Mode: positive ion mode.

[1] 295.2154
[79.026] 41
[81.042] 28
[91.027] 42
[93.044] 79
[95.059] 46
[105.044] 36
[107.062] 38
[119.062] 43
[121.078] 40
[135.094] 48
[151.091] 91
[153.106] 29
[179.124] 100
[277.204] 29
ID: Losses from the precursor: H2O to 277.204. Low-mass fragments fit 105.044 C6H5N2+. No formula scored well. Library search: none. Eluted at 5.1 min.

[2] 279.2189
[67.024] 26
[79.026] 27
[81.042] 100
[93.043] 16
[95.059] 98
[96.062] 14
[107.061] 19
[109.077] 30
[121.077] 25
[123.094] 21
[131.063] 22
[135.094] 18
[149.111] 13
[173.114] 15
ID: Low-mass fragments fit 109.077 C6H9N2+, 107.061 C6H7N2+. No formula scored well. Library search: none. Eluted at 5.0 min.

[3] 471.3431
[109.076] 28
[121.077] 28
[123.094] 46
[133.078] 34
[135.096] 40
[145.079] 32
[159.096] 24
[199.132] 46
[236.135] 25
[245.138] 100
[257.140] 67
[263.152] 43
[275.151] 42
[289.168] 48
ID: Low-mass fragments fit 109.076 C6H9N2+. No formula scored well. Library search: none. Eluted at 4.7 min.

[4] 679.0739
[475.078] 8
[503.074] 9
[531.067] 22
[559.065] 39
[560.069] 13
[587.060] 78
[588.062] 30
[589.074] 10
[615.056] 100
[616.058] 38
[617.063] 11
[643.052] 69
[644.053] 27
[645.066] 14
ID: C35H19O15+; most likely C35H18O15 as [M+H]+. No structure assigned. Eluted at 3.5 min.
Structure candidates for C35H18O15 [M+H]+, most likely first: 0.07 Norbadione A, O=C(O)C(=C1OC(=O)C(c2cc3c4c(c(O)cc(C5=C(O)C(=C(C(=O)O)c6ccc(O)cc6)OC5=O)c4c2)OC3=O)=C1O)c1ccc(O)cc1 | 0.03 O=C(O)C(=C1OC(=O)C(c2cc3c4c(c(O)c(C5=C(O)C(=C(C(=O)O)c6ccc(O)cc6)OC5=O)cc4c2)OC3=O)=C1O)c1ccc(O)cc1 | 0.90 something else
Peak assignments: 589.074 = C33H17O11+ (loss of C2H2O4)

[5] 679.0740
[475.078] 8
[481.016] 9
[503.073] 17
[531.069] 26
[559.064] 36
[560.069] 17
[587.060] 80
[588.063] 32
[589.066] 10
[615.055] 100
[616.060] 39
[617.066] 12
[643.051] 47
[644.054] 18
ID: C35H19O15+; most likely C35H18O15 as [M+H]+. No structure assigned. Eluted at 4.0 min.
Structure candidates for C35H18O15 [M+H]+, most likely first: 0.07 Norbadione A, O=C(O)C(=C1OC(=O)C(c2cc3c4c(c(O)cc(C5=C(O)C(=C(C(=O)O)c6ccc(O)cc6)OC5=O)c4c2)OC3=O)=C1O)c1ccc(O)cc1 | 0.03 O=C(O)C(=C1OC(=O)C(c2cc3c4c(c(O)c(C5=C(O)C(=C(C(=O)O)c6ccc(O)cc6)OC5=O)cc4c2)OC3=O)=C1O)c1ccc(O)cc1 | 0.90 something else

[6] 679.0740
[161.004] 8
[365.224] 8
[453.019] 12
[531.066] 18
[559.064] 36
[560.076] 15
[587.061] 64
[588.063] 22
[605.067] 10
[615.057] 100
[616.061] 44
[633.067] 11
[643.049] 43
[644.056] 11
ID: C35H19O15+; most likely C35H18O15 as [M+H]+. No structure assigned. Eluted at 5.3 min.
Structure candidates for C35H18O15 [M+H]+, most likely first: 0.07 Norbadione A, O=C(O)C(=C1OC(=O)C(c2cc3c4c(c(O)cc(C5=C(O)C(=C(C(=O)O)c6ccc(O)cc6)OC5=O)c4c2)OC3=O)=C1O)c1ccc(O)cc1 | 0.03 O=C(O)C(=C1OC(=O)C(c2cc3c4c(c(O)c(C5=C(O)C(=C(C(=O)O)c6ccc(O)cc6)OC5=O)cc4c2)OC3=O)=C1O)c1ccc(O)cc1 | 0.90 something else

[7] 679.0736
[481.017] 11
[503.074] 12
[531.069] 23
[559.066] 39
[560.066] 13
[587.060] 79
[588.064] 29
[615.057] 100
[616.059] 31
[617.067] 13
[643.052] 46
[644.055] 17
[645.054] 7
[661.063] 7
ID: C35H19O15+; most likely C35H18O15 as [M+H]+. No structure assigned. Eluted at 4.1 min.
Structure candidates for C35H18O15 [M+H]+, most likely first: 0.07 Norbadione A, O=C(O)C(=C1OC(=O)C(c2cc3c4c(c(O)cc(C5=C(O)C(=C(C(=O)O)c6ccc(O)cc6)OC5=O)c4c2)OC3=O)=C1O)c1ccc(O)cc1 | 0.03 O=C(O)C(=C1OC(=O)C(c2cc3c4c(c(O)c(C5=C(O)C(=C(C(=O)O)c6ccc(O)cc6)OC5=O)cc4c2)OC3=O)=C1O)c1ccc(O)cc1 | 0.90 something else

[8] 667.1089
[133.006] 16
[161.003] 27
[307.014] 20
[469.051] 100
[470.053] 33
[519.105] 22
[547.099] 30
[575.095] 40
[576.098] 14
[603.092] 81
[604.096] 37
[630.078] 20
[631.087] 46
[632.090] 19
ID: Losses from the precursor: 2 H2O to 631.087, CH2O2 + H2O to 603.092. No formula scored well. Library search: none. Eluted at 3.4 min.

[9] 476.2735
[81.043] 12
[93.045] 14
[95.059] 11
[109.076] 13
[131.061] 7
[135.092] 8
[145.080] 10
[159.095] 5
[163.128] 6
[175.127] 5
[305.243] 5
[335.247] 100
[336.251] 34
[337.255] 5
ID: Low-mass fragments fit 135.092 C8H11N2+, 109.076 C6H9N2+, 93.045 C5H5N2+. No formula scored well. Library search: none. Eluted at 4.1 min.

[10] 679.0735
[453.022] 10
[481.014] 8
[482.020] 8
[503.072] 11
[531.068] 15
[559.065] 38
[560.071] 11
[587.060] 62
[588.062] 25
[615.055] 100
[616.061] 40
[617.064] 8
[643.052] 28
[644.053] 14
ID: C35H19O15+; most likely C35H18O15 as [M+H]+. No structure assigned. Eluted at 4.8 min.
Structure candidates for C35H18O15 [M+H]+, most likely first: 0.07 Norbadione A, O=C(O)C(=C1OC(=O)C(c2cc3c4c(c(O)cc(C5=C(O)C(=C(C(=O)O)c6ccc(O)cc6)OC5=O)c4c2)OC3=O)=C1O)c1ccc(O)cc1 | 0.03 O=C(O)C(=C1OC(=O)C(c2cc3c4c(c(O)c(C5=C(O)C(=C(C(=O)O)c6ccc(O)cc6)OC5=O)cc4c2)OC3=O)=C1O)c1ccc(O)cc1 | 0.90 something else

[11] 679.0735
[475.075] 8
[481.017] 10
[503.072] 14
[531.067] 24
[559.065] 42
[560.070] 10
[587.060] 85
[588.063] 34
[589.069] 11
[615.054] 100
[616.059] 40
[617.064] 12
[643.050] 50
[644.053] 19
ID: C35H19O15+; most likely C35H18O15 as [M+H]+. No structure assigned. Eluted at 4.0 min.
Structure candidates for C35H18O15 [M+H]+, most likely first: 0.07 Norbadione A, O=C(O)C(=C1OC(=O)C(c2cc3c4c(c(O)cc(C5=C(O)C(=C(C(=O)O)c6ccc(O)cc6)OC5=O)c4c2)OC3=O)=C1O)c1ccc(O)cc1 | 0.03 O=C(O)C(=C1OC(=O)C(c2cc3c4c(c(O)c(C5=C(O)C(=C(C(=O)O)c6ccc(O)cc6)OC5=O)cc4c2)OC3=O)=C1O)c1ccc(O)cc1 | 0.90 something else

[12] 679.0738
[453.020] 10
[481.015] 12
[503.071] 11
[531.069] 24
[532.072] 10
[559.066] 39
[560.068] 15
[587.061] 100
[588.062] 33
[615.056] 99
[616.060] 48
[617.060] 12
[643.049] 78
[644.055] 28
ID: C35H19O15+; most likely C35H18O15 as [M+H]+. No structure assigned. Eluted at 3.5 min.
Structure candidates for C35H18O15 [M+H]+, most likely first: 0.07 Norbadione A, O=C(O)C(=C1OC(=O)C(c2cc3c4c(c(O)cc(C5=C(O)C(=C(C(=O)O)c6ccc(O)cc6)OC5=O)c4c2)OC3=O)=C1O)c1ccc(O)cc1 | 0.03 O=C(O)C(=C1OC(=O)C(c2cc3c4c(c(O)c(C5=C(O)C(=C(C(=O)O)c6ccc(O)cc6)OC5=O)cc4c2)OC3=O)=C1O)c1ccc(O)cc1 | 0.90 something else

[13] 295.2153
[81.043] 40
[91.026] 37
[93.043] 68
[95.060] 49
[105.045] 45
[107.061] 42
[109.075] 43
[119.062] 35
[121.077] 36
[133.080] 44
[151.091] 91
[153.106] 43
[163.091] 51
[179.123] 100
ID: Low-mass fragments fit 109.075 C6H9N2+, 107.061 C6H7N2+, 105.045 C6H5N2+, 95.060 C5H7N2+. No formula scored well. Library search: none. Eluted at 5.2 min.

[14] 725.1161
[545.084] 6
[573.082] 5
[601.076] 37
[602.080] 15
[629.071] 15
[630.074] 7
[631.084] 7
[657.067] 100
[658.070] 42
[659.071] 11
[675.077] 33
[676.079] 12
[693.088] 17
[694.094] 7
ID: Losses from the precursor: CH4O to 693.088. Formula candidates: C25H29N2O23+, score 0.08. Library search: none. Eluted at 3.3 min.

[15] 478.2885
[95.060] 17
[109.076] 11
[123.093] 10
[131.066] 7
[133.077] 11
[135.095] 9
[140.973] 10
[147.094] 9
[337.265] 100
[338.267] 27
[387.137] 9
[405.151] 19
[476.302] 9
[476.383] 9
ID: Low-mass fragments fit 109.076 C6H9N2+, 95.060 C5H7N2+. No formula scored well. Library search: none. Eluted at 4.9 min.

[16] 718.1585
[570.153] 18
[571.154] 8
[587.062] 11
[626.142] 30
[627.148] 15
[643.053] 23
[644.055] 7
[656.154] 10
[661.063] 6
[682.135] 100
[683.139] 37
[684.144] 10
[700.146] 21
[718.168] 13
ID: Losses from the precursor: H2O to 700.146, 2 H2O to 682.135. Formula candidates: C25H31F3N3O18+, score 0.38; C29H34FNO17P+, score 0.24. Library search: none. Eluted at 4.1 min.

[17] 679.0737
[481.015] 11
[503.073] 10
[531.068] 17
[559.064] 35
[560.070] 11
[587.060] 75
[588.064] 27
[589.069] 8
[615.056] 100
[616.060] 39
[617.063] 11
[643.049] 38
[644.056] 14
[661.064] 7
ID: C35H19O15+; most likely C35H18O15 as [M+H]+. No structure assigned. Eluted at 3.4 min.
Structure candidates for C35H18O15 [M+H]+, most likely first: 0.07 Norbadione A, O=C(O)C(=C1OC(=O)C(c2cc3c4c(c(O)cc(C5=C(O)C(=C(C(=O)O)c6ccc(O)cc6)OC5=O)c4c2)OC3=O)=C1O)c1ccc(O)cc1 | 0.03 O=C(O)C(=C1OC(=O)C(c2cc3c4c(c(O)c(C5=C(O)C(=C(C(=O)O)c6ccc(O)cc6)OC5=O)cc4c2)OC3=O)=C1O)c1ccc(O)cc1 | 0.90 something else

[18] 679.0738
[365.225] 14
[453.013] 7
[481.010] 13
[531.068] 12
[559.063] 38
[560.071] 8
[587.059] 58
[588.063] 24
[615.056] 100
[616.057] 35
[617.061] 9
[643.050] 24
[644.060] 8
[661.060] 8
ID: C35H19O15+; most likely C35H18O15 as [M+H]+. No structure assigned. Eluted at 5.3 min.
Structure candidates for C35H18O15 [M+H]+, most likely first: 0.07 Norbadione A, O=C(O)C(=C1OC(=O)C(c2cc3c4c(c(O)cc(C5=C(O)C(=C(C(=O)O)c6ccc(O)cc6)OC5=O)c4c2)OC3=O)=C1O)c1ccc(O)cc1 | 0.03 O=C(O)C(=C1OC(=O)C(c2cc3c4c(c(O)c(C5=C(O)C(=C(C(=O)O)c6ccc(O)cc6)OC5=O)cc4c2)OC3=O)=C1O)c1ccc(O)cc1 | 0.90 something else

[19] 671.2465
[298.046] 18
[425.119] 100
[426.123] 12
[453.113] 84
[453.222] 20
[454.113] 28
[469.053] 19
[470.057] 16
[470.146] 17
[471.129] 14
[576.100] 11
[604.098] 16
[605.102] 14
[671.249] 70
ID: Formula candidates: C33H39N2O13+, score 0.08. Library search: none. Eluted at 3.7 min.

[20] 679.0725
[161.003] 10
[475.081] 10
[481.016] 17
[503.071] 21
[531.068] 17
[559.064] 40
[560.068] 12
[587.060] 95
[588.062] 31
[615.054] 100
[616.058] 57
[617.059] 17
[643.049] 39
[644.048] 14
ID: C35H19O15+; most likely C35H18O15 as [M+H]+. No structure assigned. Eluted at 5.3 min.
Structure candidates for C35H18O15 [M+H]+, most likely first: 0.07 Norbadione A, O=C(O)C(=C1OC(=O)C(c2cc3c4c(c(O)cc(C5=C(O)C(=C(C(=O)O)c6ccc(O)cc6)OC5=O)c4c2)OC3=O)=C1O)c1ccc(O)cc1 | 0.03 O=C(O)C(=C1OC(=O)C(c2cc3c4c(c(O)c(C5=C(O)C(=C(C(=O)O)c6ccc(O)cc6)OC5=O)cc4c2)OC3=O)=C1O)c1ccc(O)cc1 | 0.90 something else
Peak assignments: 475.081 = C29H15O7+

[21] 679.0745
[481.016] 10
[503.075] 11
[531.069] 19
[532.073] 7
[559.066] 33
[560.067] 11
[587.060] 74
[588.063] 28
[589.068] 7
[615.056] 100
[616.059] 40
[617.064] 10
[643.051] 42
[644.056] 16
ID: C35H19O15+; most likely C35H18O15 as [M+H]+. No structure assigned. Eluted at 3.4 min.
Structure candidates for C35H18O15 [M+H]+, most likely first: 0.07 Norbadione A, O=C(O)C(=C1OC(=O)C(c2cc3c4c(c(O)cc(C5=C(O)C(=C(C(=O)O)c6ccc(O)cc6)OC5=O)c4c2)OC3=O)=C1O)c1ccc(O)cc1 | 0.03 O=C(O)C(=C1OC(=O)C(c2cc3c4c(c(O)c(C5=C(O)C(=C(C(=O)O)c6ccc(O)cc6)OC5=O)cc4c2)OC3=O)=C1O)c1ccc(O)cc1 | 0.90 something else

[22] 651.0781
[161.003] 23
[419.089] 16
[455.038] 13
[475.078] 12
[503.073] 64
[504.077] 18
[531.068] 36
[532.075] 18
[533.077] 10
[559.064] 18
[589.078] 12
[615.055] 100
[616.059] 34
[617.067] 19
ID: Losses from the precursor: 2 H2O to 615.055. Formula candidates: C20H22F3N2O19+, score 0.08. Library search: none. Eluted at 3.6 min.

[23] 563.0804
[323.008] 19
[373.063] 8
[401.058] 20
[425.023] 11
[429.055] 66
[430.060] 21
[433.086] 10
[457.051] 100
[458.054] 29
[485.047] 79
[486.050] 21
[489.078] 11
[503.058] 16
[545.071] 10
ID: Losses from the precursor: C2H4O2 to 503.058, C2H2O3 to 489.078. No formula scored well. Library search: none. Eluted at 3.6 min.

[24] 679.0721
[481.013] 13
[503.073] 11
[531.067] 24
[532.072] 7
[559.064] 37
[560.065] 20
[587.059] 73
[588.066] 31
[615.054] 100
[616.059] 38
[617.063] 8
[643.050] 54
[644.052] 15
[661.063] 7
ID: C35H19O15+; most likely C35H18O15 as [M+H]+. No structure assigned. Eluted at 4.7 min.
Structure candidates for C35H18O15 [M+H]+, most likely first: 0.07 Norbadione A, O=C(O)C(=C1OC(=O)C(c2cc3c4c(c(O)cc(C5=C(O)C(=C(C(=O)O)c6ccc(O)cc6)OC5=O)c4c2)OC3=O)=C1O)c1ccc(O)cc1 | 0.03 O=C(O)C(=C1OC(=O)C(c2cc3c4c(c(O)c(C5=C(O)C(=C(C(=O)O)c6ccc(O)cc6)OC5=O)cc4c2)OC3=O)=C1O)c1ccc(O)cc1 | 0.90 something else

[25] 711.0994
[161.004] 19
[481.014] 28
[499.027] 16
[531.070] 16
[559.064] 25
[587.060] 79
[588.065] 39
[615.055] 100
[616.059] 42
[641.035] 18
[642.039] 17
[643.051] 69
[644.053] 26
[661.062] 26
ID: No formula scored well. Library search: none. Eluted at 3.3 min.

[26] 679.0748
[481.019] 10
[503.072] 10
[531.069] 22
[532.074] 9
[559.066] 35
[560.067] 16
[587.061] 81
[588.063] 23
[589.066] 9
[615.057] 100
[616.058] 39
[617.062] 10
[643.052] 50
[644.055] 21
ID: C35H19O15+; most likely C35H18O15 as [M+H]+. No structure assigned. Eluted at 4.1 min.
Structure candidates for C35H18O15 [M+H]+, most likely first: 0.07 Norbadione A, O=C(O)C(=C1OC(=O)C(c2cc3c4c(c(O)cc(C5=C(O)C(=C(C(=O)O)c6ccc(O)cc6)OC5=O)c4c2)OC3=O)=C1O)c1ccc(O)cc1 | 0.03 O=C(O)C(=C1OC(=O)C(c2cc3c4c(c(O)c(C5=C(O)C(=C(C(=O)O)c6ccc(O)cc6)OC5=O)cc4c2)OC3=O)=C1O)c1ccc(O)cc1 | 0.90 something else

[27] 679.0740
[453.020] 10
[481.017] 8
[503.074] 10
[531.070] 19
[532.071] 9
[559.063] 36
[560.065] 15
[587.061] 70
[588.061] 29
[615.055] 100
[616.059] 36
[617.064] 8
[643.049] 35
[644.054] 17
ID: C35H19O15+; most likely C35H18O15 as [M+H]+. No structure assigned. Eluted at 4.7 min.
Structure candidates for C35H18O15 [M+H]+, most likely first: 0.07 Norbadione A, O=C(O)C(=C1OC(=O)C(c2cc3c4c(c(O)cc(C5=C(O)C(=C(C(=O)O)c6ccc(O)cc6)OC5=O)c4c2)OC3=O)=C1O)c1ccc(O)cc1 | 0.03 O=C(O)C(=C1OC(=O)C(c2cc3c4c(c(O)c(C5=C(O)C(=C(C(=O)O)c6ccc(O)cc6)OC5=O)cc4c2)OC3=O)=C1O)c1ccc(O)cc1 | 0.90 something else

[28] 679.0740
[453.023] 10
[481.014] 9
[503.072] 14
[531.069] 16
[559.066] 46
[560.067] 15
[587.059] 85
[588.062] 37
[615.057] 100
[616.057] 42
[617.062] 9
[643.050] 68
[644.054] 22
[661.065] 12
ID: C35H19O15+; most likely C35H18O15 as [M+H]+. No structure assigned. Eluted at 4.7 min.
Structure candidates for C35H18O15 [M+H]+, most likely first: 0.07 Norbadione A, O=C(O)C(=C1OC(=O)C(c2cc3c4c(c(O)cc(C5=C(O)C(=C(C(=O)O)c6ccc(O)cc6)OC5=O)c4c2)OC3=O)=C1O)c1ccc(O)cc1 | 0.03 O=C(O)C(=C1OC(=O)C(c2cc3c4c(c(O)c(C5=C(O)C(=C(C(=O)O)c6ccc(O)cc6)OC5=O)cc4c2)OC3=O)=C1O)c1ccc(O)cc1 | 0.90 something else

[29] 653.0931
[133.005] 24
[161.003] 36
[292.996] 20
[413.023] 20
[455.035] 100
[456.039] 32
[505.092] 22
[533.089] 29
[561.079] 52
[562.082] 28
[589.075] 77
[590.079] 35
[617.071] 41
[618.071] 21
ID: Losses from the precursor: 2 H2O to 617.071, CH2O2 + H2O to 589.075. No formula scored well. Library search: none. Eluted at 3.3 min.

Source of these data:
Species: Pisolithus arhizus
MS platform: impact HD
Setting: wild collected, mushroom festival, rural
Extract: methanol
Material: mushroom fruiting body tissue
Data set: Mount Pisgah Mushrooms 2019 Samples
